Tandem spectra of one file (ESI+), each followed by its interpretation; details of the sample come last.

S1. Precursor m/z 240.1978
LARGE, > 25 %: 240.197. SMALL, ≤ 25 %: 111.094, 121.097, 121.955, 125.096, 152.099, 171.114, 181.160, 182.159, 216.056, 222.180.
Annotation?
Ion formula probably C14H26NO2+. A better scan would help confirm this. Observed at 13.4 min.

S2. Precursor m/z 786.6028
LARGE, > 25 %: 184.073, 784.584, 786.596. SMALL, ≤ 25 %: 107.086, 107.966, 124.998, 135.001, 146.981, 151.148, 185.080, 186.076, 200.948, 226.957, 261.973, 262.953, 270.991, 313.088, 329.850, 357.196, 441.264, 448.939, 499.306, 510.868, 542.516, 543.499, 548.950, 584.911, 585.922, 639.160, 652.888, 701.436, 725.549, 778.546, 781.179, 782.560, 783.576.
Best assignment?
Ion formula probably C44H85NO8P+. Observed at 13.5 min.

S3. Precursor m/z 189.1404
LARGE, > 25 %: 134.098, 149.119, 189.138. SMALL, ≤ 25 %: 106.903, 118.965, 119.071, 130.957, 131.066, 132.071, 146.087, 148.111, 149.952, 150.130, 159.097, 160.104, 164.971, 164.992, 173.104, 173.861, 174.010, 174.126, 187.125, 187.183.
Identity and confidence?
Ion formula C12H17N2+; adduct and structure open. A better scan would help confirm this. (p = 0.96). Observed at 13.5 min.
Peaks:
- m/z 134.098 C9H12N+ loss of C3H5N
- m/z 148.111 C10H14N+ loss of C2H3N
- m/z 189.138 precursor

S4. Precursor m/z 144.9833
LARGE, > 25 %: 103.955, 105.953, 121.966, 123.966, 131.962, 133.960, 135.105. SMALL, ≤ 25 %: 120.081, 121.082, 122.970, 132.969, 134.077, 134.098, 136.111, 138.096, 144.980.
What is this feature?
Reads as inorganic or metal-containing ion. (p = 0.80). Observed at 13.7 min.

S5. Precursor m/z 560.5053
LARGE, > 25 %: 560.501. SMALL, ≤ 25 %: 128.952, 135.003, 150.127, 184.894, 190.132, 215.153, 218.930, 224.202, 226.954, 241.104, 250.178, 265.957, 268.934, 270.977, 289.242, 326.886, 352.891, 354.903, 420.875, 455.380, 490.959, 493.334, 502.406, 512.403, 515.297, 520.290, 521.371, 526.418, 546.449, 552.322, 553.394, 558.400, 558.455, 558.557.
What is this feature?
Ion formula C34H67NNaO3+; adduct and structure open. Another ion of the same compound would help confirm this. Observed at 13.8 min.

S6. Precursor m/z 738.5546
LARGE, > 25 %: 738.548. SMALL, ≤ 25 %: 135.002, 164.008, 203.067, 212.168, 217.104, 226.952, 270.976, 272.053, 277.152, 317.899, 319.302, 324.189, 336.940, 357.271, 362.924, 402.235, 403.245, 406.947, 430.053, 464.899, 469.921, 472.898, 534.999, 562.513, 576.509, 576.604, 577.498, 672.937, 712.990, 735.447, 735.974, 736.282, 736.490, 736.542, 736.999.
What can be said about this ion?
Ion formula C40H77NNaO9+; adduct and structure open. Another ion of the same compound would help confirm this. Observed at 13.9 min.

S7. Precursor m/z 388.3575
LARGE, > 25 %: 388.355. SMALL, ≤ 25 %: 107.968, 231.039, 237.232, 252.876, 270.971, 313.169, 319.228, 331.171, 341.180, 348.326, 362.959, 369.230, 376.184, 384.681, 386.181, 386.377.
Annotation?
Ion formula probably C24H47NNaO+. Another ion of the same compound would help confirm this. Observed at 13.9 min.

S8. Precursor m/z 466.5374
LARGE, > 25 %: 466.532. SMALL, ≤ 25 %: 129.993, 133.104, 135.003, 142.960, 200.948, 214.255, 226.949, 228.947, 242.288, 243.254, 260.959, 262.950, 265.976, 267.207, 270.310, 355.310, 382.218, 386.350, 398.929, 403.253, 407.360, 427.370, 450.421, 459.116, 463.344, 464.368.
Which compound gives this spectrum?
Ion formula probably C32H68N+. Observed at 13.9 min.

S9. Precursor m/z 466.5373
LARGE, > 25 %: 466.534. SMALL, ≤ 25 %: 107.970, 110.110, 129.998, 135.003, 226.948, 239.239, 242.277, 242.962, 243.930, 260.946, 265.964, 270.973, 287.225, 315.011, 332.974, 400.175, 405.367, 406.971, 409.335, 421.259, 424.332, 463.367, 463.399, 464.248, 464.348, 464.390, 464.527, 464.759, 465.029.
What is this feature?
Ion formula probably C32H68N+. A better scan would help confirm this. Observed at 13.9 min.

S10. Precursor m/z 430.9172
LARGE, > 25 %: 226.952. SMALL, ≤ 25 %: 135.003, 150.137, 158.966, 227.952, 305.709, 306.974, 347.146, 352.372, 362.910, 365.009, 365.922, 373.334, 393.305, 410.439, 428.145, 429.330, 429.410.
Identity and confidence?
Reads as inorganic or metal-containing ion. A better scan would help confirm this. (p = 0.74). Observed at 14.0 min.

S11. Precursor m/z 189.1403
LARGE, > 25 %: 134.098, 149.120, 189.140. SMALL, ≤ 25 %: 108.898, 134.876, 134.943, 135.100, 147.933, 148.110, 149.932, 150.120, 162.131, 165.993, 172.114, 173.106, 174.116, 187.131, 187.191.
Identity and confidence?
C12H17N2+; most likely C12H16N2 as [M+H]+. No structure assigned. (p = 0.79). Observed at 14.0 min.
Peaks:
- m/z 134.098 C9H12N+ loss of C3H5N
- m/z 148.110 C10H14N+ loss of C2H3N
- m/z 173.106 C11H13N2+ loss of CH4
- m/z 189.140 precursor

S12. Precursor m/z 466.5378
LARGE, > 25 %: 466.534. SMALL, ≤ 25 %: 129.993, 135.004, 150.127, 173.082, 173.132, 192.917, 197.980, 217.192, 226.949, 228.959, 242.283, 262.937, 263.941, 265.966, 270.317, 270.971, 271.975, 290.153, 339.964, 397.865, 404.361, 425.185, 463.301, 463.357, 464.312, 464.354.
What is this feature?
Ion formula probably C32H68N+. A better scan would help confirm this. Observed at 14.1 min.

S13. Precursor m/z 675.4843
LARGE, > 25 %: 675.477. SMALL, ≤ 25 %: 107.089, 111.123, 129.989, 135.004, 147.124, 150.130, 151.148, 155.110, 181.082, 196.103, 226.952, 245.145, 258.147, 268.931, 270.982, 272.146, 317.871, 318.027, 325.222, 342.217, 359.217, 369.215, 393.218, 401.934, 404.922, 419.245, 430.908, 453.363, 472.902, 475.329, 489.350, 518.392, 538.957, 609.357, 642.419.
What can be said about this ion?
Small ions: 151.148 C11H19+, 147.124 C5H15N4O+. Formula: undetermined. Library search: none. Observed at 14.1 min.

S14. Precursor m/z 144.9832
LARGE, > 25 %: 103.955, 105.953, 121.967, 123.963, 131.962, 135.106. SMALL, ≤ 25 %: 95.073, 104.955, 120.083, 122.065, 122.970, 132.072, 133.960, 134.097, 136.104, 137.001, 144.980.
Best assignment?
Reads as inorganic or metal-containing ion. (p = 0.80). Observed at 14.1 min.

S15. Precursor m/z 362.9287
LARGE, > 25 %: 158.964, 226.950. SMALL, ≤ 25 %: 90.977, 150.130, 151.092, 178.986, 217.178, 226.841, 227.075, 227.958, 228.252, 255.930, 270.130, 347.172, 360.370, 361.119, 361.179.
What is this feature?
Reads as inorganic or metal-containing ion. (p = 0.80). Observed at 14.2 min.

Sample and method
Source: Streptococcus sp. C150
Acquired on: maXis
Sample: material: biofilm extract
Title: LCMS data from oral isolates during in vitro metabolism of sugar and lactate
